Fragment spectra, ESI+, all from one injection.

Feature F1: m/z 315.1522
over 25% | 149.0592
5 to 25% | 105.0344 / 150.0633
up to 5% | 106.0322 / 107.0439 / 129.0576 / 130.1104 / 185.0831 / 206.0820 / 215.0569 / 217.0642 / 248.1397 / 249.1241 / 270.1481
Best ion formula, uncertain: C17H24NaO4+. Eluted at 1.6 min.
Peak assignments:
  149.0592 C9H9O2+
  105.0344 C7H5O+
Ranked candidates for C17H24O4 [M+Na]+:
  0.19 2-octanoyloxyethyl benzoate, CCCCCCCC(=O)OCCOC(=O)c1ccccc1
  0.05 2-(2-ethylhexanoyloxy)ethyl benzoate, CCCCC(CC)C(=O)OCCOC(=O)c1ccccc1
  0.76 other

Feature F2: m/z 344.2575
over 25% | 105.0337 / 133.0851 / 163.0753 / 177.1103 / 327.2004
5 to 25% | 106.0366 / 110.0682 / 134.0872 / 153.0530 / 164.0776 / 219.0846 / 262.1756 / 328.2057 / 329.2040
Best ion formula, uncertain: C22H34NO2+. A better scan would help confirm this. Some main peaks are unassigned, so the spectrum may be mixed. Eluted at 2.3 min.

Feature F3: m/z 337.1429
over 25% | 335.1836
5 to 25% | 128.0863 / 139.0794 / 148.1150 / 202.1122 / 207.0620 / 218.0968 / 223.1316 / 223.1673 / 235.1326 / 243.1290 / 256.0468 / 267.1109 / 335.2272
Best ion formula, uncertain: C19H22NaO4+. Another ion of the same compound would help confirm this. Eluted at 3.6 min.

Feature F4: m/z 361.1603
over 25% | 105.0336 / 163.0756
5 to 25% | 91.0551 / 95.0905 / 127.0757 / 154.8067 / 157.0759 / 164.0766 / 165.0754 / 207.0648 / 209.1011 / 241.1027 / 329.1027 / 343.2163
Best ion formula, uncertain: C20H25O6+. A better scan would help confirm this. Eluted at 3.7 min.
Peak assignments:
  241.1027 C19H13+
  209.1011 C8H17O6+
  207.0648 C11H11O4+
  165.0754 C6H13O5+
  163.0756 C10H11O2+
  127.0757 C7H11O2+
  105.0336 C7H5O+
  91.0551 C7H7+

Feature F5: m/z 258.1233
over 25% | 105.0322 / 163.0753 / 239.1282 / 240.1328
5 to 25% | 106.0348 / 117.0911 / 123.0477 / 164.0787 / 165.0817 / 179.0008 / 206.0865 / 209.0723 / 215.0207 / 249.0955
Best ion formula, uncertain: C14H16N3O2+. Eluted at 4.1 min.

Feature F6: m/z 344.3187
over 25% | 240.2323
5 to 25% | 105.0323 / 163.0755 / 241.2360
Best ion formula, uncertain: C20H42NO3+. A better scan would help confirm this. Eluted at 4.6 min.
Peak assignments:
  240.2323 C15H30NO+

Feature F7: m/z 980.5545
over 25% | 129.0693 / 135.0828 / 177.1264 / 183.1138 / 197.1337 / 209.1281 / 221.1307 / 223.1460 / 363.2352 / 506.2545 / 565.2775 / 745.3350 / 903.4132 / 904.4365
Ion C51H82NO17+, likely [M+H]+ of C51H81NO17; structure open. Eluted at 5.8 min.
Peak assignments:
  565.2775 C26H45O13+
  363.2352 C18H35O7+
  223.1460 C17H19+
  221.1307 C17H17+
  197.1337 C15H17+
  183.1138 C14H15+
  177.1264 C12H17O+
  129.0693 C10H9+
Ranked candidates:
  0.38 CCCCOC(=O)C1C(O)CC2(O)CC(O)CC(O)C(O)CCC(O)CC(O)CC(=O)OC(C)C(C)C(O)C(C)C=CC=CC=CC=CC=CC=CC=CC(OC3OC(C)C(O)C(N)C3O)CC1O2 as [M+H]+
  0.10 CCCCOC(=O)C1C(O)CC2OC1CC(OC1OC(C)C(O)C(N)C1O)C=CC=CC=CC=CC=CC=CC=CC(C)C(O)C(C)C(C)OC(=O)CC(O)CC(O)CCC(O)C(O)CC(O)C2O as [M+H]+
  0.04 C=CCOC(=O)C1C(O)CC2(O)CC(O)CC(O)C(O)CCC(O)CC(O)CC(=O)OC(C)C(C)C(O)C(C)C=CC=CC=CC=CC=CC=CC=CC(OC3OC(C)C(O)C(C)C3O)CC1O2 as [M+NH4]+
  0.48 other

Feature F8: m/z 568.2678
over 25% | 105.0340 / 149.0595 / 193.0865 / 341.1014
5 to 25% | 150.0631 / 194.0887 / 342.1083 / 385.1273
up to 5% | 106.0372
Best ion formula, uncertain: C28H42NO11+. Eluted at 6.0 min.
Peak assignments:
  193.0865 C11H13O3+
  149.0595 C9H9O2+
  105.0340 C7H5O+

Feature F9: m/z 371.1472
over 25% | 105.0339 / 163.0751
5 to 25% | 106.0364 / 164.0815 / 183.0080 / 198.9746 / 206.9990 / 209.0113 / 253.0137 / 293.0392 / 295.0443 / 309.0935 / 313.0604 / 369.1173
Best ion formula, uncertain: C21H23O6+. A better scan would help confirm this. Eluted at 6.1 min.
Peak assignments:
  163.0751 C10H11O2+
  105.0339 C7H5O+

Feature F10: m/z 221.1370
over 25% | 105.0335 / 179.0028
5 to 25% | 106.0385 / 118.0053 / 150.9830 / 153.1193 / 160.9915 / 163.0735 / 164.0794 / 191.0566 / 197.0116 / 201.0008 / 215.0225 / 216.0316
Best ion formula, uncertain: C10H21O5+. May be an in-source fragment. Some main peaks are unassigned, so the spectrum may be mixed. Eluted at 6.1 min.

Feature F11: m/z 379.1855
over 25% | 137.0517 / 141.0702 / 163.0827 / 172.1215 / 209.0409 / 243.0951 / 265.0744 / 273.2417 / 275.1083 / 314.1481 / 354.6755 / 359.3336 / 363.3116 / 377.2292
Composition C22H28NaO4+; not identified further. Another ion of the same compound would help confirm this. Eluted at 6.3 min.

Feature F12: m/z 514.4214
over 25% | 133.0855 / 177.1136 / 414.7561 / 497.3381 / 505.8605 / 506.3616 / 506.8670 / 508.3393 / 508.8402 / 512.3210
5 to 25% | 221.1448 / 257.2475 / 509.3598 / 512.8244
Best ion formula, uncertain: C26H58NO8+. The selected precursor is its M+2 isotope peak. Eluted at 6.5 min.

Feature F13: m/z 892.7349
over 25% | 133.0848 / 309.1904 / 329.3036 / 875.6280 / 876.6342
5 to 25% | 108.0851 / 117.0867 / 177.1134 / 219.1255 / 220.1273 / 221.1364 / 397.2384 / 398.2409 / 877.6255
Best ion formula, uncertain: C57H98NO6+. A better scan would help confirm this. Eluted at 7.2 min.

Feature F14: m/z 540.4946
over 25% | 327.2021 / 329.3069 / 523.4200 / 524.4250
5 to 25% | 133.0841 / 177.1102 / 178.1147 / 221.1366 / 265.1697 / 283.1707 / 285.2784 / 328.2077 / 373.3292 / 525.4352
Best ion formula, uncertain: C33H66NO4+. Some main peaks are unassigned, so the spectrum may be mixed. Eluted at 7.3 min.

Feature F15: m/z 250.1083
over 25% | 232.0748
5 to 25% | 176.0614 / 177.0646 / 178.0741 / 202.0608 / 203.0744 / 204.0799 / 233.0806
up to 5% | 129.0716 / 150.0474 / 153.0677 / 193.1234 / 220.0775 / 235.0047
Likely metal adduct ion. Eluted at 7.3 min.

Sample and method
Organism or sample type: Homo sapiens
Mass spectrometer: maXis
Material: skin swab
Dataset: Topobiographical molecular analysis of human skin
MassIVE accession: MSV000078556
